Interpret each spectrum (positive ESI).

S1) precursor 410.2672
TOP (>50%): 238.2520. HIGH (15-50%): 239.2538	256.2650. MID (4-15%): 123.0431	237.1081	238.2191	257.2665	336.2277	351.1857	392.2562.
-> C19H41NO6P+; most likely C19H40NO6P as [M+H]+. No structure assigned. Elutes at 5.9 min.
Peaks:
238.2191 = C15H28NO+ loss of C4H13O5P
238.2520 = C16H32N+ loss of C3H9O6P
256.2650 = C16H34NO+ loss of C3H7O5P
336.2277 = C16H35NO4P+ loss of C3H6O2
392.2562 = C19H39NO5P+ loss of H2O

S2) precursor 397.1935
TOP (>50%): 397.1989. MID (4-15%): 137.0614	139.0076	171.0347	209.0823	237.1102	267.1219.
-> [M+Na]+ of C17H30N2O7; best candidate, uncertain: trospectomycin, CCCCC1CC(=O)C2(O)OC3C(NC)C(O)C(NC)C(O)C3OC2O1. Elutes at 6.4 min.
Possible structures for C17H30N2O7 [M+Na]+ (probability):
trospectomycin, CCCCC1CC(=O)C2(O)OC3C(NC)C(O)C(NC)C(O)C3OC2O1 0.51
not listed 0.49
Peaks:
137.0614 = C8H9O2+
209.0823 = C11H13O4+ loss of C6H17N2NaO3
397.1989 = C17H30N2NaO7+ precursor

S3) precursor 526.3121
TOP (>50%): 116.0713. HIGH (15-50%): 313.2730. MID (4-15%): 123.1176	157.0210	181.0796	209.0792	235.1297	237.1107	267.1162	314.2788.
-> Tentatively the lipid LPS 18:0 (C24H48NO9P, [M+H]+). Elutes at 6.5 min.
Peaks:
116.0713 = C5H10NO2+
123.1176 = C9H15+
313.2730 = C19H37O3+

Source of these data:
Species: Rhinoceros unicornis
Acquired on: maXis
Study design: Fecal extracts from rhinoceros were analysed by LC-MS/MS before and after fecal microbiota transplant (FMT).
Method: maXis C18 UHPLC positive
Material: feces
Extract: methanol
Project: SD Zoo - Rhino FMT - Maxis
